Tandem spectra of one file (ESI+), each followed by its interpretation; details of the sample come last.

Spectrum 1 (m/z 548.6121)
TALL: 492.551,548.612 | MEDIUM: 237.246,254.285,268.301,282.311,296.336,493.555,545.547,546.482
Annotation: Ion formula probably C38H78N+. Eluted at 11.7 min.

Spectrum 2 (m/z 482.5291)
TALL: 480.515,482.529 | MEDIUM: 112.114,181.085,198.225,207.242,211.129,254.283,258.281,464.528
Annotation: Formula candidates: C32H68NO+ 0.19. Eluted at 11.9 min.

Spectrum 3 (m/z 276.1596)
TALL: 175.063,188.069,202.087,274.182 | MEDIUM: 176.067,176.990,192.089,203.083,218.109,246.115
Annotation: C16H22NO3+; most likely C16H21NO3 as [M+H]+. No structure assigned. Estimated probability 0.77. Eluted at 12.0 min.
Annotated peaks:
- 202.087: C12H12NO2+ (loss of C4H10O)
- 188.069: C11H10NO2+ (loss of C5H12O)
- 175.063: C10H9NO2+•

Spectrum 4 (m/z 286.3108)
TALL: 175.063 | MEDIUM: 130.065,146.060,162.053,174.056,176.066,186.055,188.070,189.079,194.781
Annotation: Ion formula probably C18H40NO+. Possibly formed in the source. Some main peaks are unassigned, so the spectrum may be mixed. Eluted at 12.4 min.

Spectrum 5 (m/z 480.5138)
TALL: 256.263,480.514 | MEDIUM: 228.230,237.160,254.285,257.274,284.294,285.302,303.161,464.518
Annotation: Ion formula probably C32H66NO+. Eluted at 12.4 min.

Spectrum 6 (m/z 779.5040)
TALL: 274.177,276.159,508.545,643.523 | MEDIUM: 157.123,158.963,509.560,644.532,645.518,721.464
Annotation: Ion formula probably C42H77KO8P+. This ion alone may not settle the call. Estimated probability 0.73. Eluted at 12.8 min.
Annotated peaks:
- 644.532: C41H73O3P+•
- 643.523: C41H72O3P+ (loss of CH5KO5)
- 157.123: C9H17O2+

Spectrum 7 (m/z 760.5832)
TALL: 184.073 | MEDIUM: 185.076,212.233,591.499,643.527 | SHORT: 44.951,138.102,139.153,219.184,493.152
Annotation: Likely the lipid PC 34:1 (C42H82NO8P, [M+H]+). Estimated probability 0.74. Eluted at 13.0 min.
Annotated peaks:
- 643.527: C41H71O5+ (loss of CH12NO3P)
- 591.499: C37H67O5+ (loss of C5H16NO3P)
- 184.073: C5H15NO4P+

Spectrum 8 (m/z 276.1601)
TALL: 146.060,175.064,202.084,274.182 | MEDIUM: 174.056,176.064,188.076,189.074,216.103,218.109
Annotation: C16H22NO3+; most likely C16H21NO3 as [M+H]+. No structure assigned. Some main peaks are unassigned, so the spectrum may be mixed. Eluted at 13.0 min.

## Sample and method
Source given for the study: Pseudomonas aeruginosa group
Acquired on: maXis
Study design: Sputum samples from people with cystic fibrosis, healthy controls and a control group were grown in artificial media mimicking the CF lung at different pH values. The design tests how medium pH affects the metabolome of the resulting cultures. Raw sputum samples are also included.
Setting: pH 7.5
Material: sputum culture in artificial CF medium
Health: cystic fibrosis
Data set: WinCF pH Experiments
Repository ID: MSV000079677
